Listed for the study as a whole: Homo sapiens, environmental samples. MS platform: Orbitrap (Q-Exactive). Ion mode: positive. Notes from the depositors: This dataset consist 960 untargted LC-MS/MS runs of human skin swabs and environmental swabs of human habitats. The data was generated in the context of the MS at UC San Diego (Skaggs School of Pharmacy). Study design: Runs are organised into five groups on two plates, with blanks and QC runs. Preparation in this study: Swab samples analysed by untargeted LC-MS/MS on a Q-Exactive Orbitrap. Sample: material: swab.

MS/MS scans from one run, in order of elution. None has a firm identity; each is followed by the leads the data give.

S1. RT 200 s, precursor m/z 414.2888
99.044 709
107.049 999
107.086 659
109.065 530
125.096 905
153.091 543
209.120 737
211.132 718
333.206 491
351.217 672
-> By mass alone: 109.065 C7H9O+, 107.086 C8H11+, 107.049 C7H7O+, 99.044 C5H7O2+. No formula scored well. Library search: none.

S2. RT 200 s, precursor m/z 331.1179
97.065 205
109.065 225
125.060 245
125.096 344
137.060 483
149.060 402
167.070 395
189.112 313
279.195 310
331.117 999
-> Best ion formula, uncertain: C18H19O6+.
Fragment ions: 331.117 precursor | 167.070 C9H11O3+ (loss of C9H8O3) | 149.060 C9H9O2+ (loss of C9H10O4) | 137.060 C8H9O2+ (loss of C10H10O4) | 125.060 C7H9O2+ | 109.065 C7H9O+ | 97.065 C6H9O+

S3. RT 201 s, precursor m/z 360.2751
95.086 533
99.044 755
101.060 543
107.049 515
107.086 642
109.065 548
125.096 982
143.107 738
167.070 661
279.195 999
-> Best ion formula, uncertain: C19H38NO5+. Another ion of the same compound would help confirm this.
Fragment ions: 279.195 C17H27O3+ (loss of C2H11NO2) | 167.070 C9H11O3+ (loss of C10H27NO2) | 143.107 C8H15O2+ | 109.065 C7H9O+ | 107.086 C8H11+ | 107.049 C7H7O+ | 101.060 C5H9O2+ | 99.044 C5H7O2+ | 95.086 C7H11+

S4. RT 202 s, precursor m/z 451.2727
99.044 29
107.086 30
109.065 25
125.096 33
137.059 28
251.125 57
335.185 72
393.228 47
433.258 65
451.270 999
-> By mass alone: 109.065 C7H9O+, 107.086 C8H11+, 99.044 C5H7O2+. No formula scored well. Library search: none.

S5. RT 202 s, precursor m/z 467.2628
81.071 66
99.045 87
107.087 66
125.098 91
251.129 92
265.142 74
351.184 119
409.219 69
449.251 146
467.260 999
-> Best ion formula, uncertain: C23H40NaO8+. A better scan would help confirm this.

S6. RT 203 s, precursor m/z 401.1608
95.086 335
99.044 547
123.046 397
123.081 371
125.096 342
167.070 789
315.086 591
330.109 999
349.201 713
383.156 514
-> Best ion formula, uncertain: C22H25O7+.
Fragment ions: 330.109 C18H18O6+• | 315.086 C17H15O6+ (loss of C5H10O) | 167.070 C9H11O3+ | 99.044 C5H7O2+ | 95.086 C7H11+

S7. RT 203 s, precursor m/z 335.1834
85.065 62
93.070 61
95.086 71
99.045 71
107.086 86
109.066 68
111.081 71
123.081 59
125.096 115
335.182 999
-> Likely formula C17H28O5 ([M+Na]+, ion C17H28NaO5+). A better scan would help confirm this.
Fragment ions: 335.182 precursor | 111.081 C7H11O+ | 107.086 C8H11+ | 99.045 C5H7O2+ | 95.086 C7H11+ | 93.070 C7H9+ | 85.065 C5H9O+

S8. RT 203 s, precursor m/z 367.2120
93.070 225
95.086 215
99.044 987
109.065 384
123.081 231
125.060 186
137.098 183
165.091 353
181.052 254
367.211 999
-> Ion formula C20H31O6+; adduct and structure open. A better scan would help confirm this.
Fragment ions: 367.211 precursor | 165.091 C10H13O2+ | 125.060 C7H9O2+ | 109.065 C7H9O+ | 99.044 C5H7O2+ | 95.086 C7H11+ | 93.070 C7H9+

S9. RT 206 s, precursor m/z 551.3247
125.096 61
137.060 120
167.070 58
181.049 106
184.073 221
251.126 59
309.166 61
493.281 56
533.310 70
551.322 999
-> No formula scored well. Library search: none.

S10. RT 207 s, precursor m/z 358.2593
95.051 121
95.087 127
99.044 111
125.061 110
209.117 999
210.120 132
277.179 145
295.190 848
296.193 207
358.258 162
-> Best ion formula, uncertain: C19H36NO5+. A better scan would help confirm this.

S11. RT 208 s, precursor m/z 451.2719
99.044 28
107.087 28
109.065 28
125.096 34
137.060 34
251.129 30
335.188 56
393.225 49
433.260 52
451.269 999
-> By mass alone: 109.065 C7H9O+, 99.044 C5H7O2+. No formula scored well. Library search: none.

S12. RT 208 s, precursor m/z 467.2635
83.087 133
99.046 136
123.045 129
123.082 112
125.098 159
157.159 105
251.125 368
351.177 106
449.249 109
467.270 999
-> By mass alone: 157.159 C10H21O+, 123.045 C7H7O2+. No formula scored well. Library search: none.

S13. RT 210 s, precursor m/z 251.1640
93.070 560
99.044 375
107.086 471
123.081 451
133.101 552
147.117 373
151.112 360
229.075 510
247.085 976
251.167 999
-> By mass alone: 147.117 C11H15+, 107.086 C8H11+, 99.044 C5H7O2+, 93.070 C7H9+. No formula scored well. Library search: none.

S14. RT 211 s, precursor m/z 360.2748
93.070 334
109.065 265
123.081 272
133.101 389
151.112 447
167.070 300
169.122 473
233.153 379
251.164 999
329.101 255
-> Best ion formula, uncertain: C19H38NO5+. Another ion of the same compound would help confirm this.
Fragment ions: 169.122 C10H17O2+ (loss of C9H21NO3) | 167.070 C9H11O3+ (loss of C10H27NO2) | 151.112 C10H15O+ | 109.065 C7H9O+ | 93.070 C7H9+

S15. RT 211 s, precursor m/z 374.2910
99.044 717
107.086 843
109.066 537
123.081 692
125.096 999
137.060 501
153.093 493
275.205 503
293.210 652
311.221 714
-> By mass alone: 107.086 C8H11+, 99.044 C5H7O2+. Tentative formulas, best first: C20H40NO5+, score 0.32. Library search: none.
